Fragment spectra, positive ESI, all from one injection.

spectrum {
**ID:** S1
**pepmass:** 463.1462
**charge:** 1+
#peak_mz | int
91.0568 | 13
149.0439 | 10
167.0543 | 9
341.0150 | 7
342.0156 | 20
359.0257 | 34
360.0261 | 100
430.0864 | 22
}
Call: Likely siloxane background ion. A better scan would help confirm this. tR 8.1 min. CE 27.

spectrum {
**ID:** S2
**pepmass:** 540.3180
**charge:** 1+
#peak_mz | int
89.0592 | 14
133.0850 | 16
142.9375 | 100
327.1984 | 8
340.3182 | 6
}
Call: Low-mass fragments fit 133.0850 C6H13O3+, 89.0592 C4H9O2+. Possible markers: 133.0850 (polyethylene glycol unit). tR 8.1 min. CE 27.

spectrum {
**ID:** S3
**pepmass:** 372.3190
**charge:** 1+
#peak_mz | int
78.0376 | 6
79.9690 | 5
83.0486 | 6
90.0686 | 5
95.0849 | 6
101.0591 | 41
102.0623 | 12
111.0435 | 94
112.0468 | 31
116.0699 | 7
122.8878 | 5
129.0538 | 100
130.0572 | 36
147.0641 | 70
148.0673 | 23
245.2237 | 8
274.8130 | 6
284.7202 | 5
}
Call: Likely Di(2-ethylhexyl) adipate, CCCCC(CC)COC(=O)CCCCC(=O)OCC(CC)CCCC (C22H42O4, [M+H]+). What was isolated is the M+1 isotope of that ion. tR 8.1 min. CE 27.

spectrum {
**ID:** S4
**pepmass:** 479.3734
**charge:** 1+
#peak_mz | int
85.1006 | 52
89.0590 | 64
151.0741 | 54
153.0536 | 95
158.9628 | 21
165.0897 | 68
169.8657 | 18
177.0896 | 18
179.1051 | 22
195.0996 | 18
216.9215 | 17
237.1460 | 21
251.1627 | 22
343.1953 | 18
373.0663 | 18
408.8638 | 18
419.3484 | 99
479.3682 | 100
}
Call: Ion formula probably C29H51O5+. tR 8.1 min. CE 27.
Peak assignments: 85.1006 C6H13+ | 151.0741 C9H11O2+ | 153.0536 C8H9O3+ | 165.0897 C10H13O2+ | 177.0896 C11H13O2+ | 179.1051 C11H15O2+ | 195.0996 C11H15O3+ | 251.1627 C15H23O3+ | 419.3484 C27H47O3+ (loss of C2H4O2) | 479.3682 precursor

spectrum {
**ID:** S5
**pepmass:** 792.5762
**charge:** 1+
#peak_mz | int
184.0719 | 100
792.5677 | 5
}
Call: Tentatively the lipid PC 34:1;O2 (C42H82NO10P, [M+H]+). A better scan would help confirm this. tR 8.1 min. CE 27.
Peak assignments: 184.0719 C5H15NO4P+ | 792.5677 precursor

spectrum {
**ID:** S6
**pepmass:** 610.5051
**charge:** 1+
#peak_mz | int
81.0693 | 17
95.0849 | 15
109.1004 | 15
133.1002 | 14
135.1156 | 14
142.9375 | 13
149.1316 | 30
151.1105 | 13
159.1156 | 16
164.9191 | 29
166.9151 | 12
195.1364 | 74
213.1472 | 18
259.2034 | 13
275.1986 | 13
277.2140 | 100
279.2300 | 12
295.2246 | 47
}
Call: Ion C36H68NO6+, likely [M+NH4]+ of C36H64O6; structure open. tR 8.1 min. CE 27.
Peak assignments: 81.0693 C6H9+ | 95.0849 C7H11+ | 109.1004 C8H13+ | 133.1002 C10H13+ | 135.1156 C10H15+ | 149.1316 C11H17+ | 151.1105 C10H15O+ | 159.1156 C12H15+ | 195.1364 C12H19O2+ | 213.1472 C12H21O3+ | 259.2034 C18H27O+ | 275.1986 C18H27O2+ | 277.2140 C18H29O2+ | 279.2300 C18H31O2+ | 295.2246 C18H31O3+

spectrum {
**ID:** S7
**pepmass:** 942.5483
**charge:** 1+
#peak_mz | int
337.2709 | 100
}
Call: Ion formula probably C45H86NO15P2+. Another ion of the same compound would help confirm this. tR 8.1 min. CE 27.
Peak assignments: 337.2709 C21H37O3+

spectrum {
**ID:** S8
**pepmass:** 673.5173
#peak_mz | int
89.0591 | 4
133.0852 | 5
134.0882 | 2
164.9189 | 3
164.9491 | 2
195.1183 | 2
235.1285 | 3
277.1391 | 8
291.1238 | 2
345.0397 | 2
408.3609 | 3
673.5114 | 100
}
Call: Low-mass fragments fit 133.0852 C6H13O3+, 89.0591 C4H9O2+. Possible markers: 133.0852 (polyethylene glycol unit), 89.0591 (polyethylene glycol unit). tR 8.1 min. CE 27.

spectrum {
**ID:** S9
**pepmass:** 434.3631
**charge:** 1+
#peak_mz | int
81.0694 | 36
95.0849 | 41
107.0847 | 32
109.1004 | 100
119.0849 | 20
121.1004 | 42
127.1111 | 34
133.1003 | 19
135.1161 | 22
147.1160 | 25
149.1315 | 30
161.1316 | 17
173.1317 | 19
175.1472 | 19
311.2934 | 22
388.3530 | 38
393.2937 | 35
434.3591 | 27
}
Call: Ion C27H48NO3+, likely [M+NH4]+ of C27H44O3; structure open. tR 8.1 min. CE 27.
Peak assignments: 81.0694 C6H9+ | 95.0849 C7H11+ | 107.0847 C8H11+ | 109.1004 C8H13+ | 119.0849 C9H11+ | 121.1004 C9H13+ | 127.1111 C8H15O+ | 133.1003 C10H13+ | 135.1161 C10H15+ | 147.1160 C11H15+ | 149.1315 C11H17+ | 161.1316 C12H17+ | 173.1317 C13H17+ | 175.1472 C13H19+ | 311.2934 C20H39O2+ | 434.3591 precursor
Structure candidates for C27H44O3 [M+NH4]+, most likely first: Secalciferol, C=C1CCC(O)CC1=CC=C1CCCC2(C)C1CCC2C(C)CCC(O)C(C)(C)O, p=11% | none of these, p=89%

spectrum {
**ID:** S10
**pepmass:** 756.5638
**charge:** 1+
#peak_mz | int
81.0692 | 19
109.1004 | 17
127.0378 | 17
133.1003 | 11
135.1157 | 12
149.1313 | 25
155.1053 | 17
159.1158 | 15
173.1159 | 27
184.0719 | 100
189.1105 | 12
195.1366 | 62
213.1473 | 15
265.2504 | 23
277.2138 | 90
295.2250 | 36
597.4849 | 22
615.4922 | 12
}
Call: Low-mass fragments fit 159.1158 C12H15+, 149.1313 C11H17+, 135.1157 C10H15+, 133.1003 C10H13+, 109.1004 C8H13+, 81.0692 C6H9+. tR 8.1 min. CE 27.

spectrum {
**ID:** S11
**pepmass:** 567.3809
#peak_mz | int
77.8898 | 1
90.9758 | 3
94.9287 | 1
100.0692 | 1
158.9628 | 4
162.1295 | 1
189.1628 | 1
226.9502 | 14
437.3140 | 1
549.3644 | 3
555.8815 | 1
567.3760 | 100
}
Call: The ion is C29H56N2NaO5S+. Another ion of the same compound would help confirm this. tR 8.2 min. CE 27.

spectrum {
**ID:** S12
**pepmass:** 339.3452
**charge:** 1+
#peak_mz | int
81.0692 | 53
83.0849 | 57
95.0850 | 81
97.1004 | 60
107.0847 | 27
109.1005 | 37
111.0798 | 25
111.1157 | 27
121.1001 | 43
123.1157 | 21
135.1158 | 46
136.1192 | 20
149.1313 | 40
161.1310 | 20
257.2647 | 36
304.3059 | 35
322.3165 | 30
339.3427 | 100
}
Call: Tentatively the lipid FA 22:1 amide (C22H43NO, [M+H]+). What was isolated is the M+1 isotope of that ion. tR 8.2 min. CE 27.

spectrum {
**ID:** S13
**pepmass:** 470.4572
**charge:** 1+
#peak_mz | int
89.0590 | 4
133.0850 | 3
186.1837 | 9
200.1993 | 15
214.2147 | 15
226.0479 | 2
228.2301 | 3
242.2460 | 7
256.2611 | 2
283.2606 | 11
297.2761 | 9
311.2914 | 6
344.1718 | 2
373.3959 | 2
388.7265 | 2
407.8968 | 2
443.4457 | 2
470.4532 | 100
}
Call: Low-mass fragments fit 133.0850 C6H13O3+, 89.0590 C4H9O2+. Possible markers: 133.0850 (polyethylene glycol unit), 89.0590 (polyethylene glycol unit). tR 8.2 min. CE 27.

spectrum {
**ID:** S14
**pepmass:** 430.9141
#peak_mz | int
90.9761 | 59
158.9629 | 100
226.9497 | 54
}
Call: Reads as salt cluster ion (C6H6O12Na7+). tR 8.2 min. CE 27.

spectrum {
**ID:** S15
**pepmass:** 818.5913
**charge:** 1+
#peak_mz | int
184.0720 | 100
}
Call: Probably PC 36:2;O2, C44H84NO10P, as [M+H]+. tR 8.2 min. CE 27.
Peak assignments: 184.0720 C5H15NO4P+

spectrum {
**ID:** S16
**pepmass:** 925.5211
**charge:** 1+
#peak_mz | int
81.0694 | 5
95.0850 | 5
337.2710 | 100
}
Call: [M+H]+ of C45H82O15P2; probably DLCL 36:4, CCCCCC=CC=CCCCCCCCCC(=O)OCC(O)COP(=O)(O)OCC(O)COP(=O)(O)OCC(O)COC(=O)CCCCCCCCC=CC=CCCCCC or a near isomer. tR 8.2 min. CE 27.
Peak assignments: 81.0694 C6H9+ | 95.0850 C7H11+ | 337.2710 C21H37O3+
Structure candidates for C45H82O15P2 [M+H]+, most likely first: DLCL 36:4, CCCCCC=CC=CCCCCCCCCC(=O)OCC(O)COP(=O)(O)OCC(O)COP(=O)(O)OCC(O)COC(=O)CCCCCCCCC=CC=CCCCCC, p=40% | none of these, p=60%

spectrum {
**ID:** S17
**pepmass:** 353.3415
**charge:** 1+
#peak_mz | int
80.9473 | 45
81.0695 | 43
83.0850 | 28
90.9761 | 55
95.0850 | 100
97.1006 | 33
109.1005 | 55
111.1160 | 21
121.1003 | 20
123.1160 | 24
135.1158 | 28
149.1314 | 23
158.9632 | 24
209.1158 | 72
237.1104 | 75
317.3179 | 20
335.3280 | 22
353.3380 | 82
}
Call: Ion C23H45O2+, likely [M+H]+ of C23H44O2; structure open. tR 8.2 min. CE 27.
Peak assignments: 81.0695 C6H9+ | 83.0850 C6H11+ | 95.0850 C7H11+ | 97.1006 C7H13+ | 109.1005 C8H13+ | 111.1160 C8H15+ | 121.1003 C9H13+ | 123.1160 C9H15+ | 135.1158 C10H15+ | 149.1314 C11H17+ | 317.3179 C23H41+ (loss of 2 H2O) | 335.3280 C23H43O+ (loss of H2O) | 353.3380 precursor
Structure candidates for C23H44O2 [M+H]+, most likely first: tricosane-2,21-dione, CCC(=O)CCCCCCCCCCCCCCCCCCC(C)=O, p=11% | none of these, p=89%

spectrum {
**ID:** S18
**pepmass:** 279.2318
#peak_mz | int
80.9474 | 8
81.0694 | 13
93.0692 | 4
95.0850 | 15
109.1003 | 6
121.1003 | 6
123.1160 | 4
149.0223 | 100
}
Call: The ion is C18H31O2+. Some main peaks are unassigned, so the spectrum may be mixed. tR 8.2 min. CE 27.

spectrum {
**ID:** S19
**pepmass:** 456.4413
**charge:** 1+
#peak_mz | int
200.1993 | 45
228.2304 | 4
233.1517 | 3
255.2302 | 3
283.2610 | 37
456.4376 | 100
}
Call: Ion formula probably C28H58NO3+. A better scan would help confirm this. tR 8.2 min. CE 27.
Peak assignments: 200.1993 C12H26NO+ | 228.2304 C14H30NO+ | 255.2302 C16H31O2+ | 283.2610 C18H35O2+ | 456.4376 precursor
Structure candidates for C28H57NO3 [M+H]+, most likely first: 8-(4-hydroxybutylamino)octyl 2-hexyldecanoate, CCCCCCCCC(CCCCCC)C(=O)OCCCCCCCCNCCCCO, p=7% | 6-(6-hydroxyhexylamino)hexyl 2-hexyldecanoate, CCCCCCCCC(CCCCCC)C(=O)OCCCCCCNCCCCCCO, p=4% | 7-(5-hydroxypentylamino)heptyl 2-hexyldecanoate, CCCCCCCCC(CCCCCC)C(=O)OCCCCCCCNCCCCCO, p=4% | none of these, p=85%

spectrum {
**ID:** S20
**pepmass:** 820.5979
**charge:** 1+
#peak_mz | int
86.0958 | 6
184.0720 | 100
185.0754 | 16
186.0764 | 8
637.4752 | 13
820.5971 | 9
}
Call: Probably PC 36:2;O2, C44H84NO10P, as [M+H]+. What was isolated is the M+2 isotope of that ion. tR 8.2 min. CE 27.

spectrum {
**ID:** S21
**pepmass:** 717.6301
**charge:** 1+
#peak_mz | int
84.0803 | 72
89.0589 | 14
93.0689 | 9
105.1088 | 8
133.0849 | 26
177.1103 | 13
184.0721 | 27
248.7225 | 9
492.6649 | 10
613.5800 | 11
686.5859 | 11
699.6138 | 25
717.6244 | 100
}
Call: Losses from the precursor: H2O to 699.6138. Low-mass fragments fit 133.0849 C6H13O3+, 93.0689 C7H9+, 89.0589 C4H9O2+, 84.0803 C5H10N+. Possible markers: 133.0849 (polyethylene glycol unit), 89.0589 (polyethylene glycol unit), 84.0803 (lysine or pipecolate immonium). tR 8.2 min. CE 27.

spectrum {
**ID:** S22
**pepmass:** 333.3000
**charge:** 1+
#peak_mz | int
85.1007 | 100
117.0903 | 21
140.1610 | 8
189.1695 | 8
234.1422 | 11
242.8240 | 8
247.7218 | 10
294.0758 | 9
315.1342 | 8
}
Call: Ion formula probably C19H41O4+. tR 8.2 min. CE 27.
Peak assignments: 85.1007 C6H13+ | 117.0903 C6H13O2+
Structure candidates for C19H40O4 [M+H]+, most likely first: 2-[2-[2-(2-propylheptoxy)propoxy]propoxy]propan-1-ol, CCCCCC(CCC)COC(C)COC(C)COC(C)CO, p=9% | 2-[2-(2-decoxypropoxy)propoxy]propan-1-ol, CCCCCCCCCCOC(C)COC(C)COC(C)CO, p=4% | 2-[2-(2-tridecoxyethoxy)ethoxy]ethanol, CCCCCCCCCCCCCOCCOCCOCCO, p=3% | none of these, p=84%

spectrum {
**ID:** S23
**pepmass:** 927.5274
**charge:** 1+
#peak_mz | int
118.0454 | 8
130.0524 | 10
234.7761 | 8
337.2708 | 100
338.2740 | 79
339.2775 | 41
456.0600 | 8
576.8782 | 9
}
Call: Ion formula probably C45H83O15P2+. What was isolated is the M+2 isotope of that ion. tR 8.2 min. CE 27.

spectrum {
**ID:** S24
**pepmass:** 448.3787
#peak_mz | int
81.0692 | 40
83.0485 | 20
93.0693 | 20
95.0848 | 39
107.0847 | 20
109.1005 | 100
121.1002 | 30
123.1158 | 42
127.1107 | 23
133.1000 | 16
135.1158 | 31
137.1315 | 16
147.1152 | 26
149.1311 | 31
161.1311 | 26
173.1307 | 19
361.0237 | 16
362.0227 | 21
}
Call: Ion C28H50NO3+, likely [M+NH4]+ of C28H46O3; structure open. tR 8.2 min. CE 27.
Peak assignments: 81.0692 C6H9+ | 83.0485 C5H7O+ | 93.0693 C7H9+ | 95.0848 C7H11+ | 107.0847 C8H11+ | 109.1005 C8H13+ | 121.1002 C9H13+ | 123.1158 C9H15+ | 127.1107 C8H15O+ | 133.1000 C10H13+ | 135.1158 C10H15+ | 137.1315 C10H17+ | 147.1152 C11H15+ | 149.1311 C11H17+ | 161.1311 C12H17+ | 173.1307 C13H17+

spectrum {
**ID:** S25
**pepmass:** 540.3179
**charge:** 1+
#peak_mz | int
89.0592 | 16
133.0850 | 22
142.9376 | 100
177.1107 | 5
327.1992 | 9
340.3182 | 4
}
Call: Low-mass fragments fit 133.0850 C6H13O3+, 89.0592 C4H9O2+. Possible markers: 133.0850 (polyethylene glycol unit), 89.0592 (polyethylene glycol unit). tR 8.2 min. CE 27.

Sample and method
Species: Helicoverpa armigera
Mass spectrometer: Thermo Fusion Tribrid Orbitrap
Time: late response (48 h)
Method: positive mode
Material: whole larvae
Treatment: artificial diet (control)
Medium: artificial diet
Sample metadata: sample source: Late
Project: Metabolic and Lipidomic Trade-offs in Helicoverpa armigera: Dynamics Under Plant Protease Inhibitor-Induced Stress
